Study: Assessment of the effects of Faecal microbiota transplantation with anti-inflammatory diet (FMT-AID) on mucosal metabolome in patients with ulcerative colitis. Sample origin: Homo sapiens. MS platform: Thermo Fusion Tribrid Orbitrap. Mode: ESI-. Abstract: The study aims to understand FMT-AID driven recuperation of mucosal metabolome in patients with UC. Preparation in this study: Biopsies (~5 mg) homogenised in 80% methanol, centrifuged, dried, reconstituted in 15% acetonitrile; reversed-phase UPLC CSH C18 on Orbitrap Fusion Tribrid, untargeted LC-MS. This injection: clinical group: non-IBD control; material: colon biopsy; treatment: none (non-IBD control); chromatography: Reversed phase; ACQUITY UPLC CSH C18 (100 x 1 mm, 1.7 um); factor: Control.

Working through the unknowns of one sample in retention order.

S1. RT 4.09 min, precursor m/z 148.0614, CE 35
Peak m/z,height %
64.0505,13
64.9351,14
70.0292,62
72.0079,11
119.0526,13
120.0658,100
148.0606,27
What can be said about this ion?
Ion formula C5H10NO4-; adduct and structure open. This scan alone may not settle the call.

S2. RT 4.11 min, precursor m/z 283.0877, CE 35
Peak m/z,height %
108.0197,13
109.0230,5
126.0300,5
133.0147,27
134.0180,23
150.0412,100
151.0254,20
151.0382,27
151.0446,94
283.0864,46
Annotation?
Likely formula C10H13N5O5 ([M-H]-, ion C10H12N5O5-). The selected precursor is its M+1 isotope peak.

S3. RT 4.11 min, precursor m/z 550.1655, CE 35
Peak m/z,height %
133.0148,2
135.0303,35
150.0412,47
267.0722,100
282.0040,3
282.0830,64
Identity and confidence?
Ion formula probably C19H28N5O14-. Another ion of the same compound would help confirm this.

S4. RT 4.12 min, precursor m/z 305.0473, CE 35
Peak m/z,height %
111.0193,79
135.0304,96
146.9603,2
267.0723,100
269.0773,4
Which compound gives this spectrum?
Likely Inosine, O=c1nc[nH]c2c1ncn2C1OC(CO)C(O)C1O (C10H12N4O5, [M+Cl]-). Likely class: Purine nucleosides. The selected precursor is its M+2 isotope peak.

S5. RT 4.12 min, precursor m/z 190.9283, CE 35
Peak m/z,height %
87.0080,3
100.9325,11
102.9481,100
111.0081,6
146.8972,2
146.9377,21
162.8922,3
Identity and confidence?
Reads as inorganic or metal-containing ion.

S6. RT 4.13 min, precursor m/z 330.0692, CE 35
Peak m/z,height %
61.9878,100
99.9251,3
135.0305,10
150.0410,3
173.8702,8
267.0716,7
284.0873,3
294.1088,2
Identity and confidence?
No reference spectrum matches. No formula scored well.

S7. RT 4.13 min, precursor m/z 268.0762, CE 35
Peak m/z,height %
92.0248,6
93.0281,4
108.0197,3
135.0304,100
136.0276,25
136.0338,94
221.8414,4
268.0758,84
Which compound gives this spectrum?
Likely formula C10H12N4O5 ([M-H]-, ion C10H11N4O5-). The selected precursor is its M+1 isotope peak.

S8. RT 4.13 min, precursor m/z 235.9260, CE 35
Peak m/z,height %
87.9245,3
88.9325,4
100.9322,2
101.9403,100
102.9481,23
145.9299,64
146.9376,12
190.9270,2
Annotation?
Reads as inorganic or metal-containing ion.

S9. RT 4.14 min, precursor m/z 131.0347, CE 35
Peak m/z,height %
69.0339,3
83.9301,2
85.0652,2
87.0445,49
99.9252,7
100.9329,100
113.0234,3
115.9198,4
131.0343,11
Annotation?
Tentatively Glutaric acid, O=C(O)CCCC(=O)O (C5H8O4, [M-H]-). Some main peaks are unassigned, so the spectrum may be mixed.

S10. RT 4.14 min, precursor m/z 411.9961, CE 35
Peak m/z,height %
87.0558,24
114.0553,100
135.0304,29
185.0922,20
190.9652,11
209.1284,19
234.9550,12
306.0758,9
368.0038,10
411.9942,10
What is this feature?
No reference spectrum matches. No formula scored well.

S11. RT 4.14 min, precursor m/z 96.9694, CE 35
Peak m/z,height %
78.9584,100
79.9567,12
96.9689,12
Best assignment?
Ion formula probably H2O4P-. Possibly formed in the source.

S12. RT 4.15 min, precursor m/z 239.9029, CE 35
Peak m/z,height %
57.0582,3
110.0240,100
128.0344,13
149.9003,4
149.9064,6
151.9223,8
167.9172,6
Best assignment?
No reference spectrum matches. No formula scored well.

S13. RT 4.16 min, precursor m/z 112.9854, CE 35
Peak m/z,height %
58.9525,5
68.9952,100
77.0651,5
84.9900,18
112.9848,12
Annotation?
Ion formula probably C2F3O2-.
Ranked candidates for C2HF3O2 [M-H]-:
0.30 Trifluoroacetic acid, O=C(O)C(F)(F)F
0.70 none of these

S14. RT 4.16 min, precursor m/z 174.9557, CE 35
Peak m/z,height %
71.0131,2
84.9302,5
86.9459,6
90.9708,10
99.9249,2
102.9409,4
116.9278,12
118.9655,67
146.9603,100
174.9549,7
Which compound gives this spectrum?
Reads as calcium adduct ion (CaC3H3O6-).

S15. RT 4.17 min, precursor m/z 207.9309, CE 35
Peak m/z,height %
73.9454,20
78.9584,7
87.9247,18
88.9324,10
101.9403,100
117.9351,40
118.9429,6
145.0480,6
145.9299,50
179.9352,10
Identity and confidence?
Reads as inorganic or metal-containing ion.

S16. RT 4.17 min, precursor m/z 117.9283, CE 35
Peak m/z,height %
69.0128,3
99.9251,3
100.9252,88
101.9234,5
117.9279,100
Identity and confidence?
Reads as inorganic or metal-containing ion. This scan alone may not settle the call.

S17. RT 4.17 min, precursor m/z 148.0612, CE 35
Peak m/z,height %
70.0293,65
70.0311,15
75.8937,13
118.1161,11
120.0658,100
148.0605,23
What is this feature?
Ion formula C5H10NO4-; adduct and structure open. This scan alone may not settle the call.

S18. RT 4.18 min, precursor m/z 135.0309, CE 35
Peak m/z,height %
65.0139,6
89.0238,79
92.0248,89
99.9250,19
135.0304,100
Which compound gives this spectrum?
Ion formula C5H3N4O-; adduct and structure open. This scan alone may not settle the call.

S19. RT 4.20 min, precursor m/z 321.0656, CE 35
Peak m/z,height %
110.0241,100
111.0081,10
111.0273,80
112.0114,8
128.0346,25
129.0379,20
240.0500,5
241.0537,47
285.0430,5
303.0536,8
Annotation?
Ion formula C11H14NO10-; adduct and structure open. The selected precursor is its M+1 isotope peak.

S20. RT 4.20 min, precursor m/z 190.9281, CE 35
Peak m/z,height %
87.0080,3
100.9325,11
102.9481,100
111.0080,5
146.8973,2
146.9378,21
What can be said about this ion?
Reads as inorganic or metal-containing ion.

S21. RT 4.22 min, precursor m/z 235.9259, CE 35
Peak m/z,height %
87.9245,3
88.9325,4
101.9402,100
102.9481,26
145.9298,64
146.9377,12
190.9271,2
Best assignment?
Reads as inorganic or metal-containing ion.

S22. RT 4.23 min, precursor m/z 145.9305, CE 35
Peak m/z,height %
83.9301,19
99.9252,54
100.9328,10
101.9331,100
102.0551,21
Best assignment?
Reads as inorganic or metal-containing ion.

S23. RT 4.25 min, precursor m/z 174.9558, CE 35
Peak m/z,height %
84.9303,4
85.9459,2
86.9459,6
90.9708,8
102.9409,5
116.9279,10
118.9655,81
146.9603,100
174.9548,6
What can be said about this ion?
Reads as calcium adduct ion (CaC3H3O6-).

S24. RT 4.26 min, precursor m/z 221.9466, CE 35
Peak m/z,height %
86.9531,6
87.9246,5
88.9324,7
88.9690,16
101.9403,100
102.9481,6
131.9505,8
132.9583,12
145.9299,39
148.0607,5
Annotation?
Reads as inorganic or metal-containing ion.

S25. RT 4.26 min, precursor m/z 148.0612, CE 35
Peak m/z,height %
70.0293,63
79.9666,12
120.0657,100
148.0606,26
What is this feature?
Likely formula C5H11NO4 ([M-H]-, ion C5H10NO4-). This scan alone may not settle the call.
Ranked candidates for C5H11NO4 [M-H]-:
0.44 N-[1,3-dihydroxy-2-(hydroxymethyl)propan-2-yl]formamide, O=CNC(CO)(CO)CO
0.04 N-(2,3,4-trihydroxybutyl)formamide, O=CNCC(O)C(O)CO
0.03 N-(1,3,4-trihydroxybutan-2-yl)formamide, O=CNC(CO)C(O)CO
0.49 none of these

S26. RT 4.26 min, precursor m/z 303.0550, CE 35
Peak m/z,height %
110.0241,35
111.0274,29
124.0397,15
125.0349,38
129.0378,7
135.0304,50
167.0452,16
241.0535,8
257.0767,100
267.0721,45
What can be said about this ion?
Ion formula probably C11H12NO9-. The selected precursor is its M+1 isotope peak.

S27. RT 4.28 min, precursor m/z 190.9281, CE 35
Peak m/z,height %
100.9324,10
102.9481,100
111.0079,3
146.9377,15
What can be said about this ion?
Reads as inorganic or metal-containing ion.

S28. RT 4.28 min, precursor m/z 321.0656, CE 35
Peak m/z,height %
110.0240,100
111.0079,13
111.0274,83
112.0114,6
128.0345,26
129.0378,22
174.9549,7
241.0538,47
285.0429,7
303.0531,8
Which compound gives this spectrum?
Ion formula C11H14NO10-; adduct and structure open. The selected precursor is its M+1 isotope peak.

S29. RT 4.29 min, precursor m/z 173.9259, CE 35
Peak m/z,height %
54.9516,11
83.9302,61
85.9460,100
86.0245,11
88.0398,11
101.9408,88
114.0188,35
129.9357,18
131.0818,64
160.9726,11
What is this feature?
Reads as inorganic or metal-containing ion.

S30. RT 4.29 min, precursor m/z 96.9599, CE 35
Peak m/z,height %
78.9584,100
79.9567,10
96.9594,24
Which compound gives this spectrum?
Reads as inorganic or metal-containing ion. The spectrum may be mixed.

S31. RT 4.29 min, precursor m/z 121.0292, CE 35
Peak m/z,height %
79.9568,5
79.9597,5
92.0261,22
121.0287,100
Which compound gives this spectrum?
Ion formula probably C7H5O2-.
Ranked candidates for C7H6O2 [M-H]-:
0.27 4-hydroxybenzaldehyde, O=Cc1ccc(O)cc1
0.73 none of these

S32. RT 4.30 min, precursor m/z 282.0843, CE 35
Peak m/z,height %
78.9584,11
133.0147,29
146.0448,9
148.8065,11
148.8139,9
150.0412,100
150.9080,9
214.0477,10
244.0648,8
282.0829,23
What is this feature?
Likely formula C10H13N5O5 ([M-H]-, ion C10H12N5O5-). This scan alone may not settle the call.
Ranked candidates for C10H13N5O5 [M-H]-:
0.14 Guanosine, Nc1nc2c(ncn2C2OC(CO)C(O)C2O)c(=O)[nH]1
0.86 none of these

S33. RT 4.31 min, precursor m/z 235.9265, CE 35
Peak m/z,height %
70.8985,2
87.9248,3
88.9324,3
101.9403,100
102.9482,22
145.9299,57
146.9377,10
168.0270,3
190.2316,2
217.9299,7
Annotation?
Reads as inorganic or metal-containing ion.

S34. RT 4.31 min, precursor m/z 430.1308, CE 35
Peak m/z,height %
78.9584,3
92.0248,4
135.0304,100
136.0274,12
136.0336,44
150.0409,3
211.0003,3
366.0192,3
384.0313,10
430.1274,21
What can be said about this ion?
Likely formula C16H22N4O10 ([M-H]-, ion C16H21N4O10-). The selected precursor is its M+1 isotope peak.
